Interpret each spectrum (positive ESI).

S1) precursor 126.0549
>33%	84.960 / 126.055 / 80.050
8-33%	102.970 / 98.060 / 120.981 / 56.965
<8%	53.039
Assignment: Precursor loses CO to 98.060, CH2O2 to 80.050. Ion C6H8NO2+, likely [M+H]+ of C6H7NO2; structure open. Much of the strong signal is not assigned to this ion. Eluted at 227 s.

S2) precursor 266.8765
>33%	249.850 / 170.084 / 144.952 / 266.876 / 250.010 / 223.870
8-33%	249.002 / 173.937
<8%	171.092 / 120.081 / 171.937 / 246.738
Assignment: Precursor loses NH3 to 249.850, HNCO to 223.870. No confident formula. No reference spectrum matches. Eluted at 227 s.

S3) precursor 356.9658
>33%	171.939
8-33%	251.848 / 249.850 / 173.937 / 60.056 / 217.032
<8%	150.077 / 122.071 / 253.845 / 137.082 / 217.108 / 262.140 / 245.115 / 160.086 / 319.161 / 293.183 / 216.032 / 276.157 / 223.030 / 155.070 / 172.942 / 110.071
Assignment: Small ions: 150.077 C6H8N5+, 137.082 C6H9N4+, 122.071 C6H8N3+. No confident formula. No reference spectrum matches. Eluted at 237 s.

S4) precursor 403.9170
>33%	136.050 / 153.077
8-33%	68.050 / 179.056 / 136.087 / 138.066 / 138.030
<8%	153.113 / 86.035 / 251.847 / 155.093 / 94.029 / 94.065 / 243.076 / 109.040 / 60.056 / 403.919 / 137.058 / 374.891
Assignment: Small ions: 155.093 C6H11N4O+, 153.113 C7H13N4+, 153.077 C6H9N4O+, 138.066 C6H8N3O+, 138.030 C5H4N3O2+, 136.087 C7H10N3+, 94.029 C5H4NO+, 68.050 C4H6N+. No confident formula. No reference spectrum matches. Eluted at 226 s.

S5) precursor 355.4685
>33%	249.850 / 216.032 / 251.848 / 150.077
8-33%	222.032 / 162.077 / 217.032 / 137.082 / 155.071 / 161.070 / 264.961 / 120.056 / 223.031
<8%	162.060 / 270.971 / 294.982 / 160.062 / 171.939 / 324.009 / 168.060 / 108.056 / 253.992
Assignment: Small ions: 155.071 C8H11O3+, 150.077 C6H8N5+, 137.082 C6H9N4+, 120.056 C6H6N3+, 108.056 C5H6N3+. No confident formula. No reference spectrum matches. Eluted at 223 s.

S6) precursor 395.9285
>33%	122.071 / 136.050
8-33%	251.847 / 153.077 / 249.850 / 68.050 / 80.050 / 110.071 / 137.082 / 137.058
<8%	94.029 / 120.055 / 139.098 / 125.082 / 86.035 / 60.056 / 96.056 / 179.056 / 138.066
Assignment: Small ions: 153.077 C6H9N4O+, 137.082 C6H9N4+, 122.071 C6H8N3+, 120.055 C6H6N3+, 110.071 C5H8N3+, 94.029 C5H4NO+, 80.050 C5H6N+, 68.050 C4H6N+. No confident formula. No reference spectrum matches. Eluted at 243 s.

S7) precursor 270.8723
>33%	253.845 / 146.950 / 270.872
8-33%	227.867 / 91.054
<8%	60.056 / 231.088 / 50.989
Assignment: Reads as inorganic or metal-containing ion. Eluted at 227 s.

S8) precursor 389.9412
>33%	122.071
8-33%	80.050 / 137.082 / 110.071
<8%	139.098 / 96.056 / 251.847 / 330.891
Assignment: Small ions: 139.098 C6H11N4+, 137.082 C6H9N4+, 122.071 C6H8N3+, 110.071 C5H8N3+, 96.056 C4H6N3+, 80.050 C5H6N+. No confident formula. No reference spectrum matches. Eluted at 244 s.

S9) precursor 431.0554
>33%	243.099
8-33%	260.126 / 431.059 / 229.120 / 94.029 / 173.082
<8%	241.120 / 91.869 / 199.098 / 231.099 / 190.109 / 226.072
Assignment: Small ions: 173.082 C9H9N4+, 94.029 C5H4NO+. No confident formula. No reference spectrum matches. Eluted at 224 s.

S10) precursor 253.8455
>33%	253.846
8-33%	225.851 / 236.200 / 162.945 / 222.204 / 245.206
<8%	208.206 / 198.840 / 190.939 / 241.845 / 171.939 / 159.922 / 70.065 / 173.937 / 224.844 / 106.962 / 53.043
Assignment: Reads as inorganic or metal-containing ion. Eluted at 243 s.

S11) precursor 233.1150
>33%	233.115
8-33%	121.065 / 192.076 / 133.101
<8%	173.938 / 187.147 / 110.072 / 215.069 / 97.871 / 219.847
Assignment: Ion C12H18NaO3+, likely [M+Na]+ of C12H18O3; structure open. Another ion of the same compound would help confirm this. Eluted at 229 s.

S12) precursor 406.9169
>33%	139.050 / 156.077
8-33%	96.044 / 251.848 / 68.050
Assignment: Small ions: 156.077 C6H10N3O2+, 139.050 C6H7N2O2+, 96.044 C5H6NO+, 68.050 C4H6N+. No confident formula. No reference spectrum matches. Eluted at 226 s.

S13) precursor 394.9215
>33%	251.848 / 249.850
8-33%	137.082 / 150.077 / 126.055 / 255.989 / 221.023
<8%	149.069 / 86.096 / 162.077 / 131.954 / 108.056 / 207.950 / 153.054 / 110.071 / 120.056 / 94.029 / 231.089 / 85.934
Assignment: Small ions: 162.077 C7H8N5+, 137.082 C6H9N4+, 126.055 C6H8NO2+, 120.056 C6H6N3+, 110.071 C5H8N3+, 108.056 C5H6N3+, 94.029 C5H4NO+, 86.096 C5H12N+. No confident formula. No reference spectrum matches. Eluted at 233 s.

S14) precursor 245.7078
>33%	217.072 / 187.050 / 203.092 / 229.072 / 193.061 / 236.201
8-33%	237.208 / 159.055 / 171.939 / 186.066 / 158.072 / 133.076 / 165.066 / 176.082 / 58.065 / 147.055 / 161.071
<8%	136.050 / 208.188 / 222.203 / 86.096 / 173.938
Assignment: No confident formula. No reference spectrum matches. Eluted at 223 s.

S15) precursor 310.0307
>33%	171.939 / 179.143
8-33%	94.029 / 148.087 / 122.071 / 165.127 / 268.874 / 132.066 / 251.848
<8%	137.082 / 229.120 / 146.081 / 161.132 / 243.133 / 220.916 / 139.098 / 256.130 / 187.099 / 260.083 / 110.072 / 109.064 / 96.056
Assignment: Small ions: 132.066 C5H10NO3+, 94.029 C5H4NO+. No confident formula. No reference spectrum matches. Eluted at 226 s.

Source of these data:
Source given for the study: environmental samples
Mass spectrometer: Q Exactive
Method: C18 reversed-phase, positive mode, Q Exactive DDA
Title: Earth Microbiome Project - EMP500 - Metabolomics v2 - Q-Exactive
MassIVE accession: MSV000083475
